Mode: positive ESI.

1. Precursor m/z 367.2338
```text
84.0811 100 (C5H10N+)
129.1029 43 (C6H13N2O+)
70.0653 41 (C4H8N+)
156.0665 25
120.0813 22 (C8H10N+)
268.1288 18 (C12H18N3O4+)
86.0968 18 (C5H12N+)
84.0447 11 (C4H6NO+)
155.0430 11
226.1554 10 (C11H20N3O2+)
221.1304 10
128.0714 7 (C6H10NO2+)
349.1589 7
146.0462 6
166.0872 5
202.1045 5
129.9922 5
70.0438 4
```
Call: Best ion formula, uncertain: C18H31N4O4+. It comes off at 187 s.

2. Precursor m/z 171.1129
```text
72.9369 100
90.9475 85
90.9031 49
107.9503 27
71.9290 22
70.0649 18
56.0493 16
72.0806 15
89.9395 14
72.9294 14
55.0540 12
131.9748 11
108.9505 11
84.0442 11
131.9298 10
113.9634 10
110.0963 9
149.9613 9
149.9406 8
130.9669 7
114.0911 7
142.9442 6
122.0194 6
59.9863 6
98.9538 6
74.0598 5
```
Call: Composition C8H15N2O2+; not identified further. Possibly formed in the source. Much of the strong signal is not assigned to this ion. It comes off at 191 s.

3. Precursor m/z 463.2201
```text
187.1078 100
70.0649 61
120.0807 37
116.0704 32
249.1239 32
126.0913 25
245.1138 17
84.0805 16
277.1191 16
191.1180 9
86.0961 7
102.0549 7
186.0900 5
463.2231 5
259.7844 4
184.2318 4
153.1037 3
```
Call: Small ions: 126.0913 C7H12NO+, 120.0807 C8H10N+, 116.0704 C5H10NO2+, 102.0549 C4H8NO2+, 86.0961 C5H12N+, 84.0805 C5H10N+, 70.0649 C4H8N+. Possible markers: 120.0807 (phenylalanine immonium), 84.0805 (lysine or pipecolate immonium), 70.0649 (proline immonium). No formula scored well. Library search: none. It comes off at 192 s.

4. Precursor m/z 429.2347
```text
126.0912 100 (C7H12NO+)
84.0806 65 (C5H10N+)
300.1563 62 (C15H24O6+•)
86.0962 44 (C5H12N+)
198.1125 38 (C10H16NO3+)
189.1236 23 (C8H17N2O3+)
129.1021 17 (C6H13N2O+)
413.2389 16
132.1018 14 (C6H14NO2+)
258.1448 14 (C11H20N3O4+)
282.1461 14 (C15H22O5+•)
86.0597 12 (C4H8NO+)
72.0804 12 (C4H10N+)
70.0650 11 (C4H8N+)
84.0443 9 (C4H6NO+)
197.1281 9 (C10H17N2O2+)
102.0548 8 (C4H8NO2+)
247.1116 8
152.1072 7 (C9H14NO+)
143.1174 7 (C7H15N2O+)
114.0549 6 (C5H8NO2+)
240.1350 6 (C11H18N3O3+)
151.1227 6 (C9H15N2+)
173.0926 5 (C7H13N2O3+)
170.1172 5 (C9H16NO2+)
183.0753 5
243.1339 5 (C11H19N2O4+)
142.0498 4 (C6H8NO3+)
```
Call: Best ion formula, uncertain: C19H33N4O7+. Another ion of the same compound would help confirm this. It comes off at 193 s.

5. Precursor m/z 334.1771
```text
70.0650 100 (C4H8N+)
141.1022 19 (C7H13N2O+)
263.1392 14 (C14H19N2O3+)
120.0807 5 (C8H10N+)
169.0974 4 (C8H13N2O2+)
86.0963 4 (C5H12N+)
166.0864 2
```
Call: [M+H]+ of C17H23N3O4; probably Ala-Pro-Phe, CC(N)C(=O)N1CCCC1C(=O)NC(Cc1ccccc1)C(=O)O or a near isomer. Likely class: Polypeptides. It comes off at 197 s.
Chance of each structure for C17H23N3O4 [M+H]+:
  Ala-Pro-Phe, CC(N)C(=O)N1CCCC1C(=O)NC(Cc1ccccc1)C(=O)O: 0.75
  not listed: 0.25

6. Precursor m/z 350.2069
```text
120.0806 100 (C8H10N+)
86.0961 87 (C5H12N+)
233.1651 22 (C14H21N2O+)
70.0649 9 (C4H8N+)
251.1348 7
143.0821 6 (C6H11N2O2+)
84.0805 5 (C5H10N+)
136.0620 5
253.0163 5
233.7753 4
298.3419 4
```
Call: Tentatively Phe-Ile-Ala, CCC(C)C(NC(=O)C(N)Cc1ccccc1)C(=O)NC(C)C(=O)O or a related isomer (C18H27N3O4, [M+H]+). Likely class: Polypeptides. It comes off at 199 s.
Chance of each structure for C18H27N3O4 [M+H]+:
  Phe-Ile-Ala, CCC(C)C(NC(=O)C(N)Cc1ccccc1)C(=O)NC(C)C(=O)O: 0.06
  Leu-Phe-Ala, CC(C)CC(N)C(=O)NC(Cc1ccccc1)C(=O)NC(C)C(=O)O: 0.06
  Ile-Phe-Ala, CCC(C)C(N)C(=O)NC(Cc1ccccc1)C(=O)NC(C)C(=O)O: 0.04
  Phe-Ala-Ile, CCC(C)C(NC(=O)C(C)NC(=O)C(N)Cc1ccccc1)C(=O)O: 0.03
  not listed: 0.81

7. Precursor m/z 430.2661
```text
70.0649 100 (C4H8N+)
229.1552 78 (C11H21N2O3+)
230.1583 78
72.0806 30 (C4H10N+)
71.0683 22
86.0964 16 (C5H12N+)
173.1290 9 (C8H17N2O2+)
84.0806 8 (C5H10N+)
89.0593 7 (C4H9O2+)
120.0810 7 (C8H10N+)
103.0388 6 (C4H7O3+)
354.1951 5
```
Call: Best ion formula, uncertain: C19H36N5O6+. Another ion of the same compound would help confirm this. It comes off at 201 s.

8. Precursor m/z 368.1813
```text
238.0824 100 (C10H12N3O4+)
159.0913 35 (C10H11N2+)
284.0881 34 (C11H14N3O6+)
368.1816 34 (precursor)
144.0805 16 (C10H10N+)
130.0648 13 (C9H8N+)
192.0763 13 (C9H10N3O2+)
132.0806 11 (C9H10N+)
322.1759 9 (C16H24N3O4+)
170.0600 8 (C11H8NO+)
120.0806 4 (C8H10N+)
162.0550 4 (C9H8NO2+)
136.0759 4 (C8H10NO+)
238.0539 3
70.0648 3
222.0867 3
84.0804 2
165.1380 2
342.3830 2
81.0442 2
```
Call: Best ion formula, uncertain: C17H26N3O6+. It comes off at 210 s.

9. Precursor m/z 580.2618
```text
231.1133 100 (C13H15N2O2+)
249.1239 83 (C13H17N2O3+)
102.0548 55 (C4H8NO2+)
259.1081 47 (C14H15N2O3+)
183.1131 40 (C9H15N2O2+)
406.1624 35 (C21H26O8+•)
84.0443 31 (C4H6NO+)
277.1192 30
120.0808 28 (C8H10N+)
388.1514 24 (C21H24O7+•)
211.1080 18 (C10H15N2O3+)
201.1234 13 (C9H17N2O3+)
175.1080 10 (C7H15N2O3+)
229.1187 10 (C10H17N2O4+)
286.1405 9
360.1569 7
186.0920 5 (C12H12NO+)
304.1523 4
505.2301 4
130.0500 4
477.2383 3
148.0607 3
204.1025 3
441.2143 3
249.0929 3
459.2233 3
231.1398 3
76.0394 2
```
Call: Best ion formula, uncertain: C26H38N5O10+. It comes off at 211 s.
Chance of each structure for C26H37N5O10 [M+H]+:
  CC(C)CC(NC(=O)CN)C(=O)NC(Cc1ccccc1)C(=O)NC(CCC(=O)O)C(=O)NC(CC(=O)O)C(=O)O: 0.09
  CC(C)C(NC(=O)C(N)CCC(=O)O)C(=O)NC(CCC(=O)O)C(=O)NC(Cc1ccccc1)C(=O)NCC(=O)O (in silico): 0.05
  CC(NC(=O)C(CCC(=O)O)NC(=O)C(Cc1ccccc1)NC(=O)CCC(N)C(=O)O)C(=O)NC(C)(C)C(=O)O (in silico): 0.03
  not listed: 0.83

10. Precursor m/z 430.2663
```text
86.0962 100 (C5H12N+)
186.0876 60 (C7H12N3O3+)
158.0926 42 (C6H12N3O2+)
169.0610 40 (C7H9N2O3+)
75.0551 29 (C2H7N2O+)
245.1866 23 (C12H25N2O3+)
141.0660 20 (C6H9N2O2+)
299.1726 17 (C15H25NO5+•)
152.0342 13 (C7H6NO3+)
129.0661 12 (C5H9N2O2+)
103.0391 8 (C4H7O3+)
70.0648 8 (C4H8N+)
240.1349 8 (C11H18N3O3+)
84.0445 8 (C4H6NO+)
143.1175 6 (C7H15N2O+)
132.1025 6 (C6H14NO2+)
282.1458 5
171.1124 5 (C8H15N2O2+)
99.0550 4 (C4H7N2O+)
271.1768 4 (C12H23N4O3+)
```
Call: Ion C19H36N5O6+, likely [M+H]+ of C19H35N5O6; structure open. It comes off at 231 s.

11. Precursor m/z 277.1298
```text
71.0494 100 (C4H7O+)
108.0562 48 (C5H6N3+)
93.0703 39 (C7H9+)
120.0814 36 (C8H10N+)
146.0356 29 (C7H4N3O+)
131.0708 19 (C6H11O3+)
111.0811 16 (C7H11O+)
67.0544 15 (C5H7+)
84.0445 14 (C4H6NO+)
85.0650 13 (C5H9O+)
83.0855 13 (C6H11+)
163.0621 12 (C7H7N4O+)
129.0917 12 (C7H13O2+)
120.0562 12 (C6H6N3+)
86.0969 12 (C5H12N+)
57.0336 11 (C3H5O+)
157.9932 8
110.0720 8 (C5H8N3+)
69.0337 7 (C4H5O+)
231.1259 7
159.0916 7 (C10H11N2+)
136.0504 6 (C6H6N3O+)
128.9758 5
```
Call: Ion C13H17N4O3+, likely [M+H]+ of C13H16N4O3; structure open. A better scan would help confirm this. It comes off at 234 s.

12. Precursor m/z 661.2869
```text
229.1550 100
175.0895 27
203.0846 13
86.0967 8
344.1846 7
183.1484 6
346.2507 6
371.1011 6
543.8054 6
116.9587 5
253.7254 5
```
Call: Small ions: 86.0967 C5H12N+. No formula scored well. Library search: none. It comes off at 237 s.

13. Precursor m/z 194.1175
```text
135.0441 100 (C8H7O2+)
58.0650 56 (C3H8N+)
107.0490 32 (C7H7O+)
194.1176 19 (precursor)
91.0541 16 (C7H7+)
117.0696 12 (C9H9+)
82.9330 5
115.9516 4
```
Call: [M]+ of C11H16NO2; best candidate, uncertain: (4-carboxyphenyl)methyl-trimethylazanium, C[N+](C)(C)Cc1ccc(C(=O)O)cc1. It comes off at 242 s.
Chance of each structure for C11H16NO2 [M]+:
  (4-carboxyphenyl)methyl-trimethylazanium, C[N+](C)(C)Cc1ccc(C(=O)O)cc1: 0.56
  (3-carboxyphenyl)methyl-trimethylazanium, C[N+](C)(C)Cc1cccc(C(=O)O)c1: 0.06
  not listed: 0.38

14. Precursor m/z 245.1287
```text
70.0650 100 (C4H8N+)
121.0841 41
71.0683 37
120.0808 36 (C8H10N+)
155.0770 14
154.0736 13 (C7H10N2O2+•)
98.0600 9 (C5H8NO+)
173.1156 7
218.1378 5
99.0631 4
86.0961 3
131.0495 3
172.1111 2
```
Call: [M+H]+ of C14H16N2O2; probably cyclo(L-Phe-D-Pro), O=C1NC(Cc2ccccc2)C(=O)N2CCCC12 or a near isomer. Likely class: Carboxylic acids and derivatives. It comes off at 250 s.
Chance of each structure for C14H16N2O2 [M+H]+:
  cyclo(L-Phe-D-Pro), O=C1NC(Cc2ccccc2)C(=O)N2CCCC12: 0.88
  not listed: 0.12

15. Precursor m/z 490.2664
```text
70.0649 100 (C4H8N+)
159.0917 50 (C10H11N2+)
183.1496 32 (C10H19N2O+)
233.1293 31
160.0948 30
136.0757 28 (C8H10NO+)
229.1552 25 (C11H21N2O3+)
86.0961 20 (C5H12N+)
211.1450 19
290.1222 14 (C10H18N4O6+•)
261.1243 13
157.1335 11 (C8H17N2O+)
281.1510 11
307.1491 11
120.0809 11 (C8H10N+)
263.1400 10
378.2048 9
213.1239 7 (C10H17N2O3+)
72.0804 6 (C4H10N+)
289.1199 6
94.0570 5
91.9662 5
75.0669 5
```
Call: Best ion formula, uncertain: C24H36N5O6+. This spectrum alone may not be enough to confirm it. It comes off at 253 s.
Chance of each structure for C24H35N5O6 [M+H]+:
  CC(C)C(NC(=O)C1CCCN1C(=O)C(Cc1ccccc1)NC(=O)C(N)CCC(N)=O)C(=O)O (in silico): 0.16
  not listed: 0.84

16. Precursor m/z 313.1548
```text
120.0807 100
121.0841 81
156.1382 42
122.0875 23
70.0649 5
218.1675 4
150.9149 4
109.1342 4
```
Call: [M+H]+ of C18H20N2O3; probably Phe-Phe, NC(Cc1ccccc1)C(=O)NC(Cc1ccccc1)C(=O)O or a near isomer. It comes off at 253 s.

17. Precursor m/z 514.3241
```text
229.1553 100 (C11H21N2O3+)
70.0650 50 (C4H8N+)
157.1335 18 (C8H17N2O+)
286.1771 17
86.0962 13 (C5H12N+)
185.1284 10 (C9H17N2O2+)
213.1243 9
330.2031 8
155.0800 5
155.1792 4
153.1013 4
331.8800 4
```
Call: Ion C24H44N5O7+, likely [M+H]+ of C24H43N5O7; structure open. Likely class: Polypeptides. It comes off at 256 s.

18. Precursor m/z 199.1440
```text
115.0502 100 (C4H7N2O2+)
74.0962 96 (C4H12N+)
87.0552 27 (C3H7N2O+)
70.0649 18 (C4H8N+)
55.0541 18 (C4H7+)
57.0698 17 (C4H9+)
85.0394 16 (C3H5N2O+)
97.0394 10 (C4H5N2O+)
99.0804 10 (C6H11O+)
100.0757 10 (C5H10NO+)
153.1024 9 (C8H13N2O+)
72.0442 9 (C3H6NO+)
83.0852 7 (C6H11+)
69.0697 7 (C5H9+)
81.0697 6 (C6H9+)
59.0239 5
69.0445 5 (C3H5N2+)
55.0289 5 (C2H3N2+)
72.0807 5 (C4H10N+)
86.0962 4 (C5H12N+)
56.0496 4 (C3H6N+)
98.0599 4
```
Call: Composition C10H19N2O2+; not identified further. A better scan would help confirm this. It comes off at 256 s.

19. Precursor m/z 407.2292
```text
120.0808 100 (C8H10N+)
86.0963 65 (C5H12N+)
231.1136 43
132.1020 37 (C6H14NO2+)
249.1242 32
84.0443 16 (C4H6NO+)
186.0918 15 (C12H12NO+)
121.0840 9
102.0549 7 (C4H8NO2+)
204.1028 6
279.1718 4
166.0861 4
215.1404 4
259.1076 3
165.1024 3
136.0769 3
277.1173 3
197.1293 3
166.1057 2
266.0592 2
```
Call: Tentatively Gln-Leu-Phe, CC(C)CC(NC(=O)C(N)CCC(N)=O)C(=O)NC(Cc1ccccc1)C(=O)O or a related isomer (C20H30N4O5, [M+H]+). Likely class: Polypeptides. It comes off at 257 s.

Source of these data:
Source: Amycolatopsis japonicum
MS platform: Orbitrap ID-X
Preparation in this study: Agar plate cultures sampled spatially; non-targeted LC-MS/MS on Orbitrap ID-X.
Setting: agar plate
Data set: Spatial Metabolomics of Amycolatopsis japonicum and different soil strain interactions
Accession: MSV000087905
